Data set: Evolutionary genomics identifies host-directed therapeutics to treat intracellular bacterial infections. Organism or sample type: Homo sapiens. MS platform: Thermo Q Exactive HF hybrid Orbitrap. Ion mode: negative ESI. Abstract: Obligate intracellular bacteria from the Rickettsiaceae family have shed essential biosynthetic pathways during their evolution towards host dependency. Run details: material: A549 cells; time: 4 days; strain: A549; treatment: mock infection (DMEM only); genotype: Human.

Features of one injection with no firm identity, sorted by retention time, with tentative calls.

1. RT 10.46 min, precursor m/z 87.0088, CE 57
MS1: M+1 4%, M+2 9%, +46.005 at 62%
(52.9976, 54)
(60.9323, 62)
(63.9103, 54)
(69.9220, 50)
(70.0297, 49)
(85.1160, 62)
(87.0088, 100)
Ion formula probably C3H3O3-. Much of the strong signal is not assigned to this ion.

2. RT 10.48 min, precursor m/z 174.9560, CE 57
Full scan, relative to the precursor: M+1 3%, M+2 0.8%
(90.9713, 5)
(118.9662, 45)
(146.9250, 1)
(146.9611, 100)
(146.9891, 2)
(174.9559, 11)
Reads as calcium adduct ion (CaC3H3O6-).

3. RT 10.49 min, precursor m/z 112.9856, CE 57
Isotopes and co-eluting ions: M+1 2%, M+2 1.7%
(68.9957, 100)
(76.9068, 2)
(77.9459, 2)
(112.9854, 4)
Neutral losses: CO2 to 68.9957. [M-H]- of C2HF3O2; best candidate, uncertain: Trifluoroacetic acid, O=C(O)C(F)(F)F. Class: Carboxylic acids and derivatives.
Ranked candidates for C2HF3O2 [M-H]-: Trifluoroacetic acid, O=C(O)C(F)(F)F 53%; 2,2-difluoro-2-hydroxyacetyl fluoride, O=C(F)C(O)(F)F 9%; difluoromethyl carbonofluoridate, O=C(F)OC(F)F 4%; other 34%

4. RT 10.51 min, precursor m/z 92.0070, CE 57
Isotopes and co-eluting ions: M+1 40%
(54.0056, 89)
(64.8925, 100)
Ion formula probably C2H3O4-. What was isolated is the M+1 isotope of that ion.

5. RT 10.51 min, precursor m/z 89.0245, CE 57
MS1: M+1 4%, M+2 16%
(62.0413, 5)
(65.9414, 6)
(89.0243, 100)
Ion formula C3H5O3-; adduct and structure open. A better scan would help confirm this.

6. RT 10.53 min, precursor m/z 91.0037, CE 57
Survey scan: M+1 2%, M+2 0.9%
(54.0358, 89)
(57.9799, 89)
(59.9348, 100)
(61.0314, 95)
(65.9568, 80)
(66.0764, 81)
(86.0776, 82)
Ion formula probably C2H3O4-. A better scan would help confirm this. Much of the strong signal is not assigned to this ion.

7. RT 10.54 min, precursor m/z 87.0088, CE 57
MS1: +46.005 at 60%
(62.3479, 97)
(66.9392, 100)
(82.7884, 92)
Ion formula probably C3H3O3-. A better scan would help confirm this. Much of the strong signal is not assigned to this ion.

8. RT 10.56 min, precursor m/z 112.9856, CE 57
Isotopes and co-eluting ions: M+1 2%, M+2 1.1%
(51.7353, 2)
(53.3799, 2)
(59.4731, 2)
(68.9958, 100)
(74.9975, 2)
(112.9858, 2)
Neutral losses: CO2 to 68.9958. Likely formula C2HF3O2 ([M-H]-, ion C2F3O2-). Class: Carboxylic acids and derivatives. A better scan would help confirm this.
Ranked candidates for C2HF3O2 [M-H]-: Trifluoroacetic acid, O=C(O)C(F)(F)F 42%; 2,2-difluoro-2-hydroxyacetyl fluoride, O=C(F)C(O)(F)F 7%; fluoro 2,2-difluoroacetate, O=C(OF)C(F)F 4%; other 47%

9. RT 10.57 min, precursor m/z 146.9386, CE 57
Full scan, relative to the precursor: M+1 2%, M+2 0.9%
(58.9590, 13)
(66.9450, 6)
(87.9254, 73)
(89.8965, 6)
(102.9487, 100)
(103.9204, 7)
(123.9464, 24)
Reads as iron adduct ion (FeC2H3O4-).

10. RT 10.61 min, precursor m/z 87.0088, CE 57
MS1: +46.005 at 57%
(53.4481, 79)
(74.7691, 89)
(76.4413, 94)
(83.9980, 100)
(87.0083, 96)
Ion formula probably C3H3O3-. A better scan would help confirm this. Much of the strong signal is not assigned to this ion.

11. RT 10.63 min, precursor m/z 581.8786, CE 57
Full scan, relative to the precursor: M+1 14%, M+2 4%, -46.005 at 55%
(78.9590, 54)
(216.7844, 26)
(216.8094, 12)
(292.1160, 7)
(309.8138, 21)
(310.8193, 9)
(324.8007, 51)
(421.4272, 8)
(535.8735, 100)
Reads as inorganic or metal-containing ion.

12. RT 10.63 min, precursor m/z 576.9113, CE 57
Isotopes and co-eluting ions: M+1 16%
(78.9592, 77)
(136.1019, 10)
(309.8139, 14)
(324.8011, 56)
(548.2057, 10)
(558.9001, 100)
Reads as inorganic or metal-containing ion.

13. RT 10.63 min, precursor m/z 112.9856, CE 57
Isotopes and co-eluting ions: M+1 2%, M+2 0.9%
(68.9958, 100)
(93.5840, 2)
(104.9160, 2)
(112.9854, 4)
Neutral losses: CO2 to 68.9958. Likely Trifluoroacetic acid, O=C(O)C(F)(F)F (C2HF3O2, [M-H]-). A better scan would help confirm this.
Ranked candidates for C2HF3O2 [M-H]-: Trifluoroacetic acid, O=C(O)C(F)(F)F 77%; other 23%

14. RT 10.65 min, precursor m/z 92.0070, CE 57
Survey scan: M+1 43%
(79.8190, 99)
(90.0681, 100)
Ion formula probably C2H3O4-. What was isolated is the M+1 isotope of that ion.

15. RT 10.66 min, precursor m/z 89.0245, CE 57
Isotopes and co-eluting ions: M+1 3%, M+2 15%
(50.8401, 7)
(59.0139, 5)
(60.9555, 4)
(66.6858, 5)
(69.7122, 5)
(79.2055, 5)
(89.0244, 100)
Neutral losses: CH2O to 59.0139. Ion formula C3H5O3-; adduct and structure open. A better scan would help confirm this.

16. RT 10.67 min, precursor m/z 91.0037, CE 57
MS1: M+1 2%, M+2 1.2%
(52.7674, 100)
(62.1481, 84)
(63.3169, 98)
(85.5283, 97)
Ion formula probably C2H3O4-. A better scan would help confirm this. Much of the strong signal is not assigned to this ion.

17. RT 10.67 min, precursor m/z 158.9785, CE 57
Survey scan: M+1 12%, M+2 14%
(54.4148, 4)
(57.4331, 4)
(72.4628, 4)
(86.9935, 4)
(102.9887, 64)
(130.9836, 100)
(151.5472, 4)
Reads as magnesium adduct ion (MgC3H3O6-).

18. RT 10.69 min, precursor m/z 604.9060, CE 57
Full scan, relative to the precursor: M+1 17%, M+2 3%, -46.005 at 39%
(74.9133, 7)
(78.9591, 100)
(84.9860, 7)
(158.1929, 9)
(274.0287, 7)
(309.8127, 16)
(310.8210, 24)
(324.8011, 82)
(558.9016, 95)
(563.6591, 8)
Reads as inorganic or metal-containing ion.

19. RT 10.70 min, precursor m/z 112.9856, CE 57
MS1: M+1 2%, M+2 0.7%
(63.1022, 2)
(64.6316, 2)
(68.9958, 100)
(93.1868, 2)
Neutral losses: CO2 to 68.9958. [M-H]- of C2HF3O2; best candidate, uncertain: Trifluoroacetic acid, O=C(O)C(F)(F)F. Class: Carboxylic acids and derivatives. A better scan would help confirm this.
Ranked candidates for C2HF3O2 [M-H]-: Trifluoroacetic acid, O=C(O)C(F)(F)F 54%; 2,2-difluoro-2-hydroxyacetyl fluoride, O=C(F)C(O)(F)F 9%; difluoromethyl carbonofluoridate, O=C(F)OC(F)F 5%; other 32%
